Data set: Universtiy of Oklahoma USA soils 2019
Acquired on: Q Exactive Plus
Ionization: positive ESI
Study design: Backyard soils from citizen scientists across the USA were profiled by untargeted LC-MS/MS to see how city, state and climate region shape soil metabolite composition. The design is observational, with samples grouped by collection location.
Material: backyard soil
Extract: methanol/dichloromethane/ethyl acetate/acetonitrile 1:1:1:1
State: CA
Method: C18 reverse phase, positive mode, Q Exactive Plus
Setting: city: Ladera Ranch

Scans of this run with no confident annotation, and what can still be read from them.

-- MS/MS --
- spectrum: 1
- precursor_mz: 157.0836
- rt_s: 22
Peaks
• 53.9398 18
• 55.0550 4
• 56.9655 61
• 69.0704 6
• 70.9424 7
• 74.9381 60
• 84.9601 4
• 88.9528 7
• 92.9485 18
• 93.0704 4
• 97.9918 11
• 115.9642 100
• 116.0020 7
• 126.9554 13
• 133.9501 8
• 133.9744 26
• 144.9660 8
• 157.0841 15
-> Best ion formula, uncertain: C6H14NaO3+. Another ion of the same compound would help confirm this. Much of the strong signal is not assigned to this ion.

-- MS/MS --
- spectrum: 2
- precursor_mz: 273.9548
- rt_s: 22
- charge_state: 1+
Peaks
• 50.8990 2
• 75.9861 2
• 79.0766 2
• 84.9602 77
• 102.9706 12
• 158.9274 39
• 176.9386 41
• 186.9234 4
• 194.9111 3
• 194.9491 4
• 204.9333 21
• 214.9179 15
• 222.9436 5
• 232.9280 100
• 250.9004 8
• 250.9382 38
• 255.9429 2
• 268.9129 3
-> Likely inorganic or metal-containing ion. (p = 0.80)

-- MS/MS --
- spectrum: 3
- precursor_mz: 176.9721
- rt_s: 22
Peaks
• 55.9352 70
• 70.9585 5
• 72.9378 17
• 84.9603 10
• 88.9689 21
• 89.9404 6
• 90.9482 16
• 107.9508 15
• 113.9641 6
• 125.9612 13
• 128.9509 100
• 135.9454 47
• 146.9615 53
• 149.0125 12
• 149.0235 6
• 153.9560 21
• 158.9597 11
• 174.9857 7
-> Likely inorganic or metal-containing ion. (p = 0.80)

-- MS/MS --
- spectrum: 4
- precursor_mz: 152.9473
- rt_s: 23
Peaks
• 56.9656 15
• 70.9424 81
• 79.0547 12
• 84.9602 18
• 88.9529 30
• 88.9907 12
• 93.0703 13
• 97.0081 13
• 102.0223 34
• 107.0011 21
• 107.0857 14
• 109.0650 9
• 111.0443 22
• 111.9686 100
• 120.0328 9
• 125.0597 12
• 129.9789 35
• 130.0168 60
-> No confident formula. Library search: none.

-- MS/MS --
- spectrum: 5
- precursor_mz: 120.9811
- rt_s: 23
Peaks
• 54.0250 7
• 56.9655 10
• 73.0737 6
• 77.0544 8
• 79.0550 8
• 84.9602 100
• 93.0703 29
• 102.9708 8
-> Likely inorganic or metal-containing ion. (p = 0.80)

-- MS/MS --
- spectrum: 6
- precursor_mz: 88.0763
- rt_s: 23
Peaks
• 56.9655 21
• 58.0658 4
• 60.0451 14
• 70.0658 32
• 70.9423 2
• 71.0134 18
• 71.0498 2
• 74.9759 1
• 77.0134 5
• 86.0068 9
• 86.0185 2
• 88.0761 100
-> Best ion formula, uncertain: C4H10NO+. A better scan would help confirm this.

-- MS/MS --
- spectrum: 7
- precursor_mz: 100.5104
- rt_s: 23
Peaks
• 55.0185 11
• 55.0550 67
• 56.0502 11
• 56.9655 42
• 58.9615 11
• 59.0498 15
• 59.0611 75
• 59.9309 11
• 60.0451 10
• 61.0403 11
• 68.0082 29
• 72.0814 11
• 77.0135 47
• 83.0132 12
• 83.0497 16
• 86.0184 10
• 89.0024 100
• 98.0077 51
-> No confident formula. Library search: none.

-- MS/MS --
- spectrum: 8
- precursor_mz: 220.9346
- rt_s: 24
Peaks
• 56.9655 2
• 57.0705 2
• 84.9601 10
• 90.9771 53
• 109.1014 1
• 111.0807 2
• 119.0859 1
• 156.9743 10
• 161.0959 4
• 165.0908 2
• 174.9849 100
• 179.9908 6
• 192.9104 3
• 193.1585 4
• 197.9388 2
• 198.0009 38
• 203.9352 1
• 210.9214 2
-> Likely inorganic or metal-containing ion. (p = 0.80)

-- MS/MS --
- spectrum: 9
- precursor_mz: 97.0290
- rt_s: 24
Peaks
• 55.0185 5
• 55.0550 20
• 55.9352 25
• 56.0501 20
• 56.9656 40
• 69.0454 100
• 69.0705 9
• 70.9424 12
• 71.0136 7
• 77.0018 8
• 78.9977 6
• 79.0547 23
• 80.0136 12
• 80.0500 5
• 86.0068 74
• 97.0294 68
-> Composition C5H5O2+; not identified further. A better scan would help confirm this.

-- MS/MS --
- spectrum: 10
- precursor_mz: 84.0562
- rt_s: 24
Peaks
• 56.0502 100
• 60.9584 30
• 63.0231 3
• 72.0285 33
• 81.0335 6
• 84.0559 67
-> Ion C3H6N3+, likely [M+H]+ of C3H5N3; structure open.

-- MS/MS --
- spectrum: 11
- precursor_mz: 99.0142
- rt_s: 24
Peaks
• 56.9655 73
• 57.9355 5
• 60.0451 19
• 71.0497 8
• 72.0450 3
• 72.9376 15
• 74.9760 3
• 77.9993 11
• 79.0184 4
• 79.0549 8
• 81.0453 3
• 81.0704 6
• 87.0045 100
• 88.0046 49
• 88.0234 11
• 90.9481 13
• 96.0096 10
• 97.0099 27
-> No confident formula. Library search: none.

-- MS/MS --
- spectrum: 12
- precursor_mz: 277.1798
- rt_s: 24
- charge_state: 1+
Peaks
• 57.0706 41 C4H9+
• 84.9603 19
• 179.1066 31 C11H15O2+
• 180.8877 6
• 197.8905 12
• 212.9463 6
• 215.9009 6
• 219.1376 4 C14H19O2+
• 230.9311 4
• 230.9565 6
• 234.9510 13
• 235.1690 89 C15H23O2+
• 235.9509 38
• 248.9409 18
• 253.8795 10
• 253.9138 11
• 258.9666 6
• 277.1794 100 C17H25O3+ (precursor)
-> Best ion formula, uncertain: C17H25O3+. A better scan would help confirm this. (p = 0.83)

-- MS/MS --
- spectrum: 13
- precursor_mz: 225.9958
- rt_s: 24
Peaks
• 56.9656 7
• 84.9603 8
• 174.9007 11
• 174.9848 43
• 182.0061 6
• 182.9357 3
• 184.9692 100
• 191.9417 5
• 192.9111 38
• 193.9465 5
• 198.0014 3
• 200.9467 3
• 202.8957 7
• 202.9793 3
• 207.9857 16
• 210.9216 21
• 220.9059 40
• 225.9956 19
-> Likely inorganic or metal-containing ion. (p = 0.80)

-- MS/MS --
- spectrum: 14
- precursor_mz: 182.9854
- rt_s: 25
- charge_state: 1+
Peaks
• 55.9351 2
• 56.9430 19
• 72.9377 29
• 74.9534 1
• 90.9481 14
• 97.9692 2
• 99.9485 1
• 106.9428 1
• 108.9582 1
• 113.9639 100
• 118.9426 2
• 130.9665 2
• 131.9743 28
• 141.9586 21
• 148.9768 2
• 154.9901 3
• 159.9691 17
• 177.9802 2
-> Likely inorganic or metal-containing ion. (p = 0.80)

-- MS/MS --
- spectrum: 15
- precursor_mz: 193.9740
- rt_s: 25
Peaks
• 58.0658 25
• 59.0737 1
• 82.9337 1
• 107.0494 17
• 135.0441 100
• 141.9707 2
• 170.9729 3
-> No confident formula. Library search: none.

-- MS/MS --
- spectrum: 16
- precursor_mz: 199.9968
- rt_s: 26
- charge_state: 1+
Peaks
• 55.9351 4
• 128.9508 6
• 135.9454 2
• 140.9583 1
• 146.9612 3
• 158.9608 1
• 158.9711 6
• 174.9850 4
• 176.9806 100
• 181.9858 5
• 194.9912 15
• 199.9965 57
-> Likely inorganic or metal-containing ion. (p = 0.80)

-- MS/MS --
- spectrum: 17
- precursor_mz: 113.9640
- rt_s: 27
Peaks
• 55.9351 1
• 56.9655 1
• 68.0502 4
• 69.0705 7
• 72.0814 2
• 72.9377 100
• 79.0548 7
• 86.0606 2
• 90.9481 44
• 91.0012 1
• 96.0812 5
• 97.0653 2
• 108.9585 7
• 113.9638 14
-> Likely iron adduct ion: FeC2H4NO+. (p = 0.97)

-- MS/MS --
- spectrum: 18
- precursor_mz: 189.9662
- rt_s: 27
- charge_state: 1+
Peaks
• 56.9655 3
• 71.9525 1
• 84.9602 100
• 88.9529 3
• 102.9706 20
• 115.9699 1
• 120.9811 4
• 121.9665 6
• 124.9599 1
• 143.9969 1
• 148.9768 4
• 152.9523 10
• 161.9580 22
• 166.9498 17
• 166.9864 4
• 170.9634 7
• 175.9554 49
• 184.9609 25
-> Likely inorganic or metal-containing ion. (p = 0.80)

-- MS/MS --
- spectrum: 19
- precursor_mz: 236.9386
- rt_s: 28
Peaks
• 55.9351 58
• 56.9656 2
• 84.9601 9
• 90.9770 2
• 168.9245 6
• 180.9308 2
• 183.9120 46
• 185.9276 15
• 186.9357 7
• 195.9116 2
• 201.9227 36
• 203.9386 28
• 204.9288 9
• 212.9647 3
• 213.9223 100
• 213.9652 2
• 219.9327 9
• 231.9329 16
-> Likely inorganic or metal-containing ion. (p = 0.80)

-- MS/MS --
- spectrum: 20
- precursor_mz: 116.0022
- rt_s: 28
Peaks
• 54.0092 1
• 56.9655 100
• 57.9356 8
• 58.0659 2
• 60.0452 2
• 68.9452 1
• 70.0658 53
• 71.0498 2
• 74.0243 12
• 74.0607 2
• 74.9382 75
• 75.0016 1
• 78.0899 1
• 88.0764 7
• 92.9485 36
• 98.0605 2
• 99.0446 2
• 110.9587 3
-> No confident formula. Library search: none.

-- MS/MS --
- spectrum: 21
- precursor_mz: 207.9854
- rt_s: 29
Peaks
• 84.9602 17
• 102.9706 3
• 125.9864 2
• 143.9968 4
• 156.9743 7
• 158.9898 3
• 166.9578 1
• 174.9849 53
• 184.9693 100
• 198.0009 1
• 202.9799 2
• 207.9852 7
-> Likely inorganic or metal-containing ion. (p = 0.80)

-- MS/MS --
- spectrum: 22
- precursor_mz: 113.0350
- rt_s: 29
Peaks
• 56.9655 1
• 60.0451 1
• 67.0549 5
• 68.0501 4
• 69.0341 20
• 70.0294 43 C3H4NO+
• 70.0658 1
• 71.0497 1
• 71.9408 6
• 85.0652 1
• 89.0025 1
• 90.0011 13
• 95.0243 3 C4H3N2O+
• 95.0494 2
• 96.0083 24 C4H2NO2+
• 98.0077 2
• 99.0064 7
• 113.0348 100 C4H5N2O2+ (precursor)
-> [M+H]+ of C4H4N2O2; best candidate, uncertain: Uracil, O=c1cc[nH]c(=O)[nH]1. (p = 0.65).
Chance of each structure for C4H4N2O2 [M+H]+: Uracil, O=c1cc[nH]c(=O)[nH]1 65%; none of these 35%

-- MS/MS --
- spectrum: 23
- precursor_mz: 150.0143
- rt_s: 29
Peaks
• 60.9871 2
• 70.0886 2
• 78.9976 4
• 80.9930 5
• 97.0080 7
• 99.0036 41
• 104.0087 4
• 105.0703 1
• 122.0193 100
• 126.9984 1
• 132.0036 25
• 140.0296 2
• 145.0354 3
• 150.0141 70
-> Mass differences fit H2O to 132.0036, CO to 122.0193. No confident formula. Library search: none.

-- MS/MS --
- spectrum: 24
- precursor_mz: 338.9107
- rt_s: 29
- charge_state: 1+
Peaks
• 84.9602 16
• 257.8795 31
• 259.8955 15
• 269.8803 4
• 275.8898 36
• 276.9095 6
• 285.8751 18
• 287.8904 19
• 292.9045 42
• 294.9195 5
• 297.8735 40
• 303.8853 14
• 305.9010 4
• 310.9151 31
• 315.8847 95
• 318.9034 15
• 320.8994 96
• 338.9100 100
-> Likely inorganic or metal-containing ion. (p = 0.80)

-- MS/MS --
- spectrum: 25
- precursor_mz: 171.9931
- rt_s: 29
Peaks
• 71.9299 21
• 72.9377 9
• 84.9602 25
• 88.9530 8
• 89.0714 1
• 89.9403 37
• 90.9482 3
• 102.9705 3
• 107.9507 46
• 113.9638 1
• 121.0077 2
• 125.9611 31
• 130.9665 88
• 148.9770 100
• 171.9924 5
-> Likely inorganic or metal-containing ion. (p = 0.80)
